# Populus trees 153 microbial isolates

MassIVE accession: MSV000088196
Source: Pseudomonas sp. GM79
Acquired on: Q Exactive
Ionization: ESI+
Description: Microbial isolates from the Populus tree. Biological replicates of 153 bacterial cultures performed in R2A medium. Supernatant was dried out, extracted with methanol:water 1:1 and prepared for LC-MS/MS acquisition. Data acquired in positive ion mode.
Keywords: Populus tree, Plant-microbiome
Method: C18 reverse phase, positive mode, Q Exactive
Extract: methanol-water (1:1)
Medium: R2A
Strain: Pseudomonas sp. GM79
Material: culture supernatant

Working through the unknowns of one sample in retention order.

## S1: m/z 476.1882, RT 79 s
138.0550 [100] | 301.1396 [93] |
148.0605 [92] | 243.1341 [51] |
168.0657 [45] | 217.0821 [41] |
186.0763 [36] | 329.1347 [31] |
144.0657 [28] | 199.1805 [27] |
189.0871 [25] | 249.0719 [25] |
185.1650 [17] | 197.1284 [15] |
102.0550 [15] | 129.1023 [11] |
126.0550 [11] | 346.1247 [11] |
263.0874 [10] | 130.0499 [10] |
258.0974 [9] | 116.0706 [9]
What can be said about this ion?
Likely (anNAM)-Ae, CC(=O)NC1C2OCC(O2)C(O)C1OC(C)C(=O)NC(C)C(=O)NC(CCC(=O)O)C(=O)O or a close isomer (C19H29N3O11, [M+H]+). Class: Carboxylic acids and derivatives.
Chance of each structure for C19H29N3O11 [M+H]+: (anNAM)-Ae, CC(=O)NC1C2OCC(O2)C(O)C1OC(C)C(=O)NC(C)C(=O)NC(CCC(=O)O)C(=O)O (0.11); none of these (0.89)

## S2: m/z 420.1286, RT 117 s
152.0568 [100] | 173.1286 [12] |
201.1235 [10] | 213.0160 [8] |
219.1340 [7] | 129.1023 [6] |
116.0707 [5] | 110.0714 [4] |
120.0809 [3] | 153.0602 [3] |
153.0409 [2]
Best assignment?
Formula candidates: C14H23N5O8P+ 0.10. Fragments with one fitting formula: 173.1286 C8H17N2O2+.

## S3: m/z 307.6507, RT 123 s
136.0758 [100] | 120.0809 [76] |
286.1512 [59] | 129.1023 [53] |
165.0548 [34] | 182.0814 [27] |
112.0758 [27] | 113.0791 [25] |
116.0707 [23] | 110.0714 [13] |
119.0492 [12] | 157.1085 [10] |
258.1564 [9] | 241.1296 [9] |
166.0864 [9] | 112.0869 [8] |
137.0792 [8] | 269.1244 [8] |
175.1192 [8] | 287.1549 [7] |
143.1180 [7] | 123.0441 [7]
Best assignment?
No confident match or formula.

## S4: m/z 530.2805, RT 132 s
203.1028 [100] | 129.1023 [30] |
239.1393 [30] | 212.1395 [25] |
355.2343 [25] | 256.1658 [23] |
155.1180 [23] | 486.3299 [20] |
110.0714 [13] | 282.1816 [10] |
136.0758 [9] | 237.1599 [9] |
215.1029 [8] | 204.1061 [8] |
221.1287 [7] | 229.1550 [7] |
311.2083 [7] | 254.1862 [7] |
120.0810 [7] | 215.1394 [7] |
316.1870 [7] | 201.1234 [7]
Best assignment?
Fragments with one fitting formula: 155.1180 C8H15N2O+, 136.0758 C8H10NO+, 110.0714 C5H8N3+.

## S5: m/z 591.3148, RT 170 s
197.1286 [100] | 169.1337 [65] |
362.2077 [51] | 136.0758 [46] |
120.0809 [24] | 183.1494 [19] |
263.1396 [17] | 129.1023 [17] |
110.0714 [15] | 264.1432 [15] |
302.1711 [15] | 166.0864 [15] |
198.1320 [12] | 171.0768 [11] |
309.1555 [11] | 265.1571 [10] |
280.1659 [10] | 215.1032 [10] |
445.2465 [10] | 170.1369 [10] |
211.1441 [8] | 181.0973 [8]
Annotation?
Formula candidates: C28H43N6O8+ 0.12. Fragments with one fitting formula: 171.0768 C7H11N2O3+, 169.1337 C9H17N2O+, 136.0758 C8H10NO+, 110.0714 C5H8N3+.
